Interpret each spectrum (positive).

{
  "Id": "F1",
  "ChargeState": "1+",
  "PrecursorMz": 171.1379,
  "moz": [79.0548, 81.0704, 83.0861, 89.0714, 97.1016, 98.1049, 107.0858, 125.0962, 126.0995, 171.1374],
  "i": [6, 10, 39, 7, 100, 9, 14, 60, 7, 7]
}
Tentatively the lipid FA 8:1 ethyl ester (C10H18O2, [M+H]+). Estimated probability 0.69. RT = 220 s.
Fragment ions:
79.0548: C6H7+ loss of C4H12O2
81.0704: C6H9+ loss of C4H10O2
83.0861: C6H11+ loss of C4H8O2
97.1016: C7H13+ loss of C3H6O2
107.0858: C8H11+ loss of C2H8O2
125.0962: C8H13O+ loss of C2H6O
171.1374: C10H19O2+ precursor

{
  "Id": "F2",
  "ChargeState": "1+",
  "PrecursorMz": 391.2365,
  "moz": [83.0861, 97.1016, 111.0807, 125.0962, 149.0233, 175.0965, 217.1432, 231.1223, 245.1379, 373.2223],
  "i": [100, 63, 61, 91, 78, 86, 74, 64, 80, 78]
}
By mass alone: 125.0962 C8H13O+, 111.0807 C7H11O+, 97.1016 C7H13+, 83.0861 C6H11+. Formula candidates: C17H35N4O4S+ (score 0.16, explains 87%). RT = 214 s

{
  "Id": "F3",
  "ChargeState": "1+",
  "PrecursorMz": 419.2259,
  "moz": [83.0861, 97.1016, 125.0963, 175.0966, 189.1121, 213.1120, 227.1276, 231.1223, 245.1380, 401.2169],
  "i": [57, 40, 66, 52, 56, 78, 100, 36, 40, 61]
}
Losses from the precursor: H2O to 401.2169. By mass alone: 125.0963 C8H13O+, 97.1016 C7H13+, 83.0861 C6H11+. RT = 230 s

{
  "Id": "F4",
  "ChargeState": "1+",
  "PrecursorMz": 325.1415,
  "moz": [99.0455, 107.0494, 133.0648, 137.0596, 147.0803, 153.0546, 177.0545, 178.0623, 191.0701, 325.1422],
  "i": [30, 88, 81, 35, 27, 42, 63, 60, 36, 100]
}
Best ion formula, uncertain: C20H21O4+. This scan alone may not settle the call. Estimated probability 0.70. RT = 223 s.
Fragment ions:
107.0494: C7H7O+
133.0648: C9H9O+ loss of C11H12O3
137.0596: C8H9O2+ loss of C12H12O2
147.0803: C10H11O+ loss of C10H10O3
153.0546: C8H9O3+ loss of C12H12O
177.0545: C10H9O3+ loss of C10H12O
178.0623: C10H10O3+•
191.0701: C11H11O3+ loss of C9H10O
325.1422: C20H21O4+ precursor

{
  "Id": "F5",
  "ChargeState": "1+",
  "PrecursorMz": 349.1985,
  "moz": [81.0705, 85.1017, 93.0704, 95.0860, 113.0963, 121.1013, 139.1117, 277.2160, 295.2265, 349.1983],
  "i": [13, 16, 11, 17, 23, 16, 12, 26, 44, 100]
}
Best ion formula, uncertain: C18H30NaO5+. This ion alone may not settle the call. Estimated probability 0.60. RT = 218 s.
Fragment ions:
81.0705: C6H9+
85.1017: C6H13+
93.0704: C7H9+
95.0860: C7H11+
113.0963: C7H13O+
121.1013: C9H13+
139.1117: C9H15O+
349.1983: C18H30NaO5+ precursor

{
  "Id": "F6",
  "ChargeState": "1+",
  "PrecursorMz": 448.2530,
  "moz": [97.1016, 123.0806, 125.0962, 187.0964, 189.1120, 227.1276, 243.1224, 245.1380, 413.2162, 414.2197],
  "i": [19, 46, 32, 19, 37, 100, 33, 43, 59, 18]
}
Best ion formula, uncertain: C21H38NO9+. RT = 225 s.
Fragment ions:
97.1016: C7H13+
123.0806: C8H11O+
125.0962: C8H13O+
187.0964: C9H15O4+
189.1120: C9H17O4+
227.1276: C12H19O4+
243.1224: C12H19O5+
245.1380: C12H21O5+
413.2162: C21H33O8+ loss of H2O + NH3

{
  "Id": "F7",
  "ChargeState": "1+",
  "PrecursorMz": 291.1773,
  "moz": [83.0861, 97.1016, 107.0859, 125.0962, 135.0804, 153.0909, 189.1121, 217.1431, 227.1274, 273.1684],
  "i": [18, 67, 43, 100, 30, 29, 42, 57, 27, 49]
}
By mass alone: 125.0962 C8H13O+, 107.0859 C8H11+, 97.1016 C7H13+, 83.0861 C6H11+. RT = 222 s

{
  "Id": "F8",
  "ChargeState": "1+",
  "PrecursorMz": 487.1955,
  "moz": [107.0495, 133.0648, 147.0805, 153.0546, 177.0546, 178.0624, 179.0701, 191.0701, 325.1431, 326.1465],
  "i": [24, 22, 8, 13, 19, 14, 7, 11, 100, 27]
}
Best ion formula, uncertain: C26H31O9+. This scan alone may not settle the call. Estimated probability 0.73. RT = 223 s.
Fragment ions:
107.0495: C7H7O+
133.0648: C9H9O+
147.0805: C10H11O+
153.0546: C8H9O3+
177.0546: C10H9O3+
178.0624: C10H10O3+•
179.0701: C10H11O3+
191.0701: C11H11O3+
325.1431: C20H21O4+ loss of C6H10O5

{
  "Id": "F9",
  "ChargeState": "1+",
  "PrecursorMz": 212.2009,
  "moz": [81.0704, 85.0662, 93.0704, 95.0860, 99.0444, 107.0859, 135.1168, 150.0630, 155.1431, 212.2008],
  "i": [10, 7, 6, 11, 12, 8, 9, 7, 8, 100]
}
Likely formula C13H25NO ([M+H]+, ion C13H26NO+). RT = 220 s

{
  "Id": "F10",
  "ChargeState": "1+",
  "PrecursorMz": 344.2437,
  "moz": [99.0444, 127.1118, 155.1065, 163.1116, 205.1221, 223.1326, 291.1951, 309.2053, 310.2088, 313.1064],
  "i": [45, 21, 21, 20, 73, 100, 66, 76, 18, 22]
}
Likely formula C18H30O5 ([M+NH4]+, ion C18H34NO5+). Estimated probability 0.91. RT = 221 s.
Fragment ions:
99.0444: C5H7O2+
127.1118: C8H15O+
155.1065: C9H15O2+ loss of C9H19NO3
163.1116: C11H15O+ loss of C7H19NO4
291.1951: C18H27O3+ loss of 2 H2O + NH3
309.2053: C18H29O4+ loss of H2O + NH3

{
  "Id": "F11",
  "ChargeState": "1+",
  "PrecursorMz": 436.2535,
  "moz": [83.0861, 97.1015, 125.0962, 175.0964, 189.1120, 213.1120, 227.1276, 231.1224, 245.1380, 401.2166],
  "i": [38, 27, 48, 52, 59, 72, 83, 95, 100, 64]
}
Best ion formula, uncertain: C20H38NO9+. RT = 226 s.
Fragment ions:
83.0861: C6H11+
97.1015: C7H13+
125.0962: C8H13O+
175.0964: C8H15O4+
189.1120: C9H17O4+
213.1120: C11H17O4+
227.1276: C12H19O4+
231.1224: C11H19O5+
245.1380: C12H21O5+ loss of C8H17NO4
401.2166: C20H33O8+ loss of H2O + NH3

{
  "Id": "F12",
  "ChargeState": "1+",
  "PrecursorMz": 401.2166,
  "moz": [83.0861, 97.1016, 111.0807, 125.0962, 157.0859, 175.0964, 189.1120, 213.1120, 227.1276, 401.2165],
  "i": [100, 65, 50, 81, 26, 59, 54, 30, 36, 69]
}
Best ion formula, uncertain: C20H33O8+. Estimated probability 0.70. RT = 226 s.
Fragment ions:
83.0861: C6H11+
97.1016: C7H13+
111.0807: C7H11O+
125.0962: C8H13O+
157.0859: C8H13O3+
175.0964: C8H15O4+
189.1120: C9H17O4+
213.1120: C11H17O4+ loss of C9H16O4
227.1276: C12H19O4+ loss of C8H14O4
401.2165: C20H33O8+ precursor

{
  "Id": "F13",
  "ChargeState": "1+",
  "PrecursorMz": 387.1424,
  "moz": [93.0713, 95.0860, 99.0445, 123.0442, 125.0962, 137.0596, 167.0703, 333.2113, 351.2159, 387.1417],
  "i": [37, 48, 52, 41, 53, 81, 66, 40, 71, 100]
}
By mass alone: 123.0442 C7H7O2+, 99.0445 C5H7O2+, 95.0860 C7H11+. RT = 223 s

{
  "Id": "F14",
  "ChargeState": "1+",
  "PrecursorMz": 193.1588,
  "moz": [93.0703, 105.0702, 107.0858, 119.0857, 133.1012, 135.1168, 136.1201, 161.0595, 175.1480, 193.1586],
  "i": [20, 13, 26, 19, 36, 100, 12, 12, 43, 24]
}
Likely formula C13H20O ([M+H]+, ion C13H21O+). Estimated probability 0.80. RT = 217 s.
Structure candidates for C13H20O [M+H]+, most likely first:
Ionone, CC(=O)C=CC1C(C)=CCCC1(C)C 0.10
1-(3-methyl-6-prop-1-en-2-ylcyclohex-2-en-1-yl)propan-2-one, C=C(C)C1CCC(C)=CC1CC(C)=O 0.05
pseudoionone, CC(=O)C=CC=C(C)CCC=C(C)C 0.04
other 0.81
Fragment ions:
93.0703: C7H9+ loss of C6H12O
105.0702: C8H9+ loss of C5H12O
107.0858: C8H11+ loss of C5H10O
119.0857: C9H11+ loss of C4H10O
133.1012: C10H13+ loss of C3H8O
135.1168: C10H15+ loss of C3H6O
175.1480: C13H19+ loss of H2O
193.1586: C13H21O+ precursor

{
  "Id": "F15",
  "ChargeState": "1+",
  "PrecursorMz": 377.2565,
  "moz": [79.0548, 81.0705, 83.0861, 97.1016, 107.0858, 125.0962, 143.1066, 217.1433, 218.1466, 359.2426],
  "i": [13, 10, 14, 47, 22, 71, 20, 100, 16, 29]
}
By mass alone: 125.0962 C8H13O+, 107.0858 C8H11+, 97.1016 C7H13+, 83.0861 C6H11+, 81.0705 C6H9+, 79.0548 C6H7+. Formula candidates: C20H33N4O3+ (score 0.37, explains 85%). RT = 215 s

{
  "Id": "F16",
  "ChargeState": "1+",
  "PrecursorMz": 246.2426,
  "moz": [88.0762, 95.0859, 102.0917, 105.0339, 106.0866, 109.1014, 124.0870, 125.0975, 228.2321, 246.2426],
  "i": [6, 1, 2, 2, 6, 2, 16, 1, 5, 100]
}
Composition C14H32NO2+; not identified further. Estimated probability 0.97. RT = 224 s.
Fragment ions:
95.0859: C7H11+ loss of C7H21NO2
109.1014: C8H13+ loss of C6H19NO2
228.2321: C14H30NO+ loss of H2O
246.2426: C14H32NO2+ precursor

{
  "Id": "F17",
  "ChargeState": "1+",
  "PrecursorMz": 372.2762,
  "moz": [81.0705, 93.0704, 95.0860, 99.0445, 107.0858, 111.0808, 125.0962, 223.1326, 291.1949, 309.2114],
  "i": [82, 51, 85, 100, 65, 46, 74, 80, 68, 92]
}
Best ion formula, uncertain: C20H38NO5+. This scan alone may not settle the call. Estimated probability 0.67. RT = 225 s.
Fragment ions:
81.0705: C6H9+
93.0704: C7H9+
95.0860: C7H11+
99.0445: C5H7O2+
107.0858: C8H11+
111.0808: C7H11O+
125.0962: C8H13O+
291.1949: C18H27O3+ loss of C2H11NO2

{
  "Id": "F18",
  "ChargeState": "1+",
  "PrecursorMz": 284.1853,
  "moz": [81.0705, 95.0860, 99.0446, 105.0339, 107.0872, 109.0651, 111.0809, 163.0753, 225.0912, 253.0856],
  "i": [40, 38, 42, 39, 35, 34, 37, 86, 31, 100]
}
Likely formula C15H22O4 ([M+NH4]+, ion C15H26NO4+). RT = 222 s

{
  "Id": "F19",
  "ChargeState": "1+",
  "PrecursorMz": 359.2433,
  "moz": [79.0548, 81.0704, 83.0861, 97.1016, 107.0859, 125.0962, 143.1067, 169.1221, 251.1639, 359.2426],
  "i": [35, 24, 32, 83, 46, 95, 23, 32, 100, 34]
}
Formula candidates: C19H35O6+ (score 0.60, explains 87%); C20H31N4O2+ (score 0.20, explains 96%). Top candidate: [M+H]+ of C19H34O6. Under C19H35O6+: assigned ions: 169.1221 C10H17O2+, 143.1067 C8H15O2+, 125.0962 C8H13O+, 107.0859 C8H11+, 97.1016 C7H13+, 83.0861 C6H11+, 81.0704 C6H9+, 79.0548 C6H7+. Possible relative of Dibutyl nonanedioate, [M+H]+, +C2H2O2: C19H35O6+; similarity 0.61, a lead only. RT = 216 s

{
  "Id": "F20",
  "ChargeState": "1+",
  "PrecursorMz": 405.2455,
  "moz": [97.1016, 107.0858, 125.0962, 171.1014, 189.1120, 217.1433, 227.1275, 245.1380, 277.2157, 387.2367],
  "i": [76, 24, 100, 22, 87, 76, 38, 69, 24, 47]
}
Best ion formula, uncertain: C20H37O8+. RT = 228 s.
Fragment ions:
97.1016: C7H13+
107.0858: C8H11+
125.0962: C8H13O+
171.1014: C9H15O3+
189.1120: C9H17O4+
217.1433: C11H21O4+ loss of C9H16O4
227.1275: C12H19O4+ loss of C8H18O4
245.1380: C12H21O5+ loss of C8H16O3
277.2157: C18H29O2+ loss of C2H8O6
387.2367: C20H35O7+ loss of H2O

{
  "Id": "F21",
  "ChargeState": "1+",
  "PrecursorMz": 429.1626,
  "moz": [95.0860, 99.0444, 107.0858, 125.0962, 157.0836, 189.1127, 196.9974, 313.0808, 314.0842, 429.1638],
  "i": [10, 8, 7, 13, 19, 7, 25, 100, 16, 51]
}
By mass alone: 125.0962 C8H13O+, 107.0858 C8H11+, 99.0444 C5H7O2+, 95.0860 C7H11+. RT = 215 s

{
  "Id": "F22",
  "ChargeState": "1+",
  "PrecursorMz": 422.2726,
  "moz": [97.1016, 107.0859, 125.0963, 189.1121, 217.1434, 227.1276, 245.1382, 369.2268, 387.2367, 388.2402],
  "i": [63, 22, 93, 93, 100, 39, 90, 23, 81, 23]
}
Best ion formula, uncertain: C20H40NO8+. RT = 229 s.
Fragment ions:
97.1016: C7H13+
107.0859: C8H11+
125.0963: C8H13O+
189.1121: C9H17O4+
217.1434: C11H21O4+
227.1276: C12H19O4+ loss of C8H21NO4
245.1382: C12H21O5+ loss of C8H19NO3
369.2268: C20H33O6+ loss of 2 H2O + NH3
387.2367: C20H35O7+ loss of H2O + NH3

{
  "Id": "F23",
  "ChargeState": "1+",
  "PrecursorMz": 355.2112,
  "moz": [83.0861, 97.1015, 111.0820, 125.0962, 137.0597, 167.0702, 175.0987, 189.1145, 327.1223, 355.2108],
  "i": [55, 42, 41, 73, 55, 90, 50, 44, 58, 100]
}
Best ion formula, uncertain: C19H31O6+. This scan alone may not settle the call. Estimated probability 0.85. RT = 215 s.
Fragment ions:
83.0861: C6H11+
97.1015: C7H13+
125.0962: C8H13O+
137.0597: C8H9O2+
167.0702: C9H11O3+ loss of C10H20O3
355.2108: C19H31O6+ precursor

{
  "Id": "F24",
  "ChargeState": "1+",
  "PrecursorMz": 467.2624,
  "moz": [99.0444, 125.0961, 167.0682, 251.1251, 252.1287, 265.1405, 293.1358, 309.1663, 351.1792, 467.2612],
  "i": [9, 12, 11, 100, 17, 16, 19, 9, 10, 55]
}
By mass alone: 99.0444 C5H7O2+. RT = 219 s

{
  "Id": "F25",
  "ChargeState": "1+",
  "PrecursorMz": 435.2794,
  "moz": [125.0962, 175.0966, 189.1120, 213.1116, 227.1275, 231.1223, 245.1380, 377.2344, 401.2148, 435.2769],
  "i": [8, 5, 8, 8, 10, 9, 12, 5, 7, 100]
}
By mass alone: 125.0962 C8H13O+. Formula candidates: C19H39N4O7+ (score 0.10, explains 82%). RT = 223 s

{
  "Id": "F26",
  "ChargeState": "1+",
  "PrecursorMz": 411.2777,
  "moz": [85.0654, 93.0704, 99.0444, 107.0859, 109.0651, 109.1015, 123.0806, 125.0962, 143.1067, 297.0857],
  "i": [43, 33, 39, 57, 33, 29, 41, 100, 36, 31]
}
By mass alone: 125.0962 C8H13O+, 123.0806 C8H11O+, 109.1015 C8H13+, 109.0651 C7H9O+, 107.0859 C8H11+, 99.0444 C5H7O2+, 93.0704 C7H9+, 85.0654 C5H9O+. RT = 220 s

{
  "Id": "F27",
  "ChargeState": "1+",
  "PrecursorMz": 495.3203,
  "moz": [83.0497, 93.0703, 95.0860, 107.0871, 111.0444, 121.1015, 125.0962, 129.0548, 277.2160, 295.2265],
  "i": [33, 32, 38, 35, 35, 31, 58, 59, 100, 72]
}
By mass alone: 129.0548 C6H9O3+, 125.0962 C8H13O+, 121.1015 C9H13+, 111.0444 C6H7O2+, 95.0860 C7H11+, 93.0703 C7H9+, 83.0497 C5H7O+. RT = 227 s

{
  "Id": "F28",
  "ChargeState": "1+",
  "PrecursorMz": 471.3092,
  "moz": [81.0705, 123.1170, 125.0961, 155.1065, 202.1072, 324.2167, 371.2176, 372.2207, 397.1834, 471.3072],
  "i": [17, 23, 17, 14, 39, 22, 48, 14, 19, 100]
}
Best ion formula, uncertain: C24H43N2O7+. This scan alone may not settle the call. Estimated probability 0.64. RT = 224 s.
Fragment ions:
81.0705: C6H9+
123.1170: C9H15+
125.0961: C8H13O+
155.1065: C9H15O2+
202.1072: C9H16NO4+
324.2167: C18H30NO4+ loss of C6H13NO3
371.2176: C18H31N2O6+ loss of C6H12O
471.3072: C24H43N2O7+ precursor

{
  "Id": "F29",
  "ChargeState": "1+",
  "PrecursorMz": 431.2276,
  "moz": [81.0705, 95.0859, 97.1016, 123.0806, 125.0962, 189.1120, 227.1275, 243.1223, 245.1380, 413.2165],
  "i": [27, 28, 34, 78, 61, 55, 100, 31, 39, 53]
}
Best ion formula, uncertain: C21H35O9+. RT = 227 s.
Fragment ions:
81.0705: C6H9+
95.0859: C7H11+
97.1016: C7H13+
123.0806: C8H11O+
125.0962: C8H13O+
189.1120: C9H17O4+
227.1275: C12H19O4+
243.1223: C12H19O5+ loss of C9H16O4
245.1380: C12H21O5+ loss of C9H14O4
413.2165: C21H33O8+ loss of H2O

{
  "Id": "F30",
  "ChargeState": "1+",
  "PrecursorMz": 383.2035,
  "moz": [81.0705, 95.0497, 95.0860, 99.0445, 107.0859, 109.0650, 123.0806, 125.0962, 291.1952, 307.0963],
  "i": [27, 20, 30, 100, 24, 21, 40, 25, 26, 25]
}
Best ion formula, uncertain: C18H32NaO7+. This ion alone may not settle the call. Estimated probability 0.73. RT = 216 s.
Fragment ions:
81.0705: C6H9+
95.0497: C6H7O+
95.0860: C7H11+
99.0445: C5H7O2+
107.0859: C8H11+
109.0650: C7H9O+
123.0806: C8H11O+
125.0962: C8H13O+
291.1952: C18H27O3+ loss of H5NaO4

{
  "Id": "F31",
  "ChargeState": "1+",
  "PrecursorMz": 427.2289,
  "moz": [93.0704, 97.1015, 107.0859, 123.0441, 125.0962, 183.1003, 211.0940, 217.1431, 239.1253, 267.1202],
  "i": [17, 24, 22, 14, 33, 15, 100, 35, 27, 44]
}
By mass alone: 125.0962 C8H13O+, 123.0441 C7H7O2+, 107.0859 C8H11+, 97.1015 C7H13+, 93.0704 C7H9+. RT = 228 s

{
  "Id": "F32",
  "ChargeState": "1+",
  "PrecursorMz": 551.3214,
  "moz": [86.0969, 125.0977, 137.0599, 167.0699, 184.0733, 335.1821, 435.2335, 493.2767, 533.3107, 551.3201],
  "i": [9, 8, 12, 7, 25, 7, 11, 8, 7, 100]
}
Losses from the precursor: H2O to 533.3107. By mass alone: 86.0969 C5H12N+. RT = 221 s

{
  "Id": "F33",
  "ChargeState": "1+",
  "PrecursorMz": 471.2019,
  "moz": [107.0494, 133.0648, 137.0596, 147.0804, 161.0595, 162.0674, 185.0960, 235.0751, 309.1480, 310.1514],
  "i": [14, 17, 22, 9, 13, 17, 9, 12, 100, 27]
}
Best ion formula, uncertain: C26H31O8+. Estimated probability 0.75. RT = 218 s.
Fragment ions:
107.0494: C7H7O+
133.0648: C9H9O+
137.0596: C8H9O2+
147.0804: C10H11O+
161.0595: C10H9O2+
162.0674: C10H10O2+•
185.0960: C13H13O+
235.0751: C16H11O2+
309.1480: C20H21O3+ loss of C6H10O5

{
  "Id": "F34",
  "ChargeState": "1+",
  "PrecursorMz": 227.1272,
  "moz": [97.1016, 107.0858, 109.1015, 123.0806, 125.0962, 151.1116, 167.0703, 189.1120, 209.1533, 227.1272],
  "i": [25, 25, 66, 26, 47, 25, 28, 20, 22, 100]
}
Likely formula C12H18O4 ([M+H]+, ion C12H19O4+). Estimated probability 0.76. RT = 221 s.
Fragment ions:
97.1016: C7H13+ loss of C5H6O4
107.0858: C8H11+ loss of C4H8O4
109.1015: C8H13+ loss of C4H6O4
123.0806: C8H11O+ loss of C4H8O3
125.0962: C8H13O+ loss of C4H6O3
151.1116: C10H15O+ loss of C2H4O3
167.0703: C9H11O3+ loss of C3H8O
189.1120: C9H17O4+ loss of C3H2
227.1272: C12H19O4+ precursor

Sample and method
Listed for the study as a whole: Homo sapiens, environmental samples
MS platform: Orbitrap (Q-Exactive)
Study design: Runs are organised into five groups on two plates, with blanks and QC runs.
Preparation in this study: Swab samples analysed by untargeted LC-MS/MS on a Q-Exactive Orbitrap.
Material: swab
MassIVE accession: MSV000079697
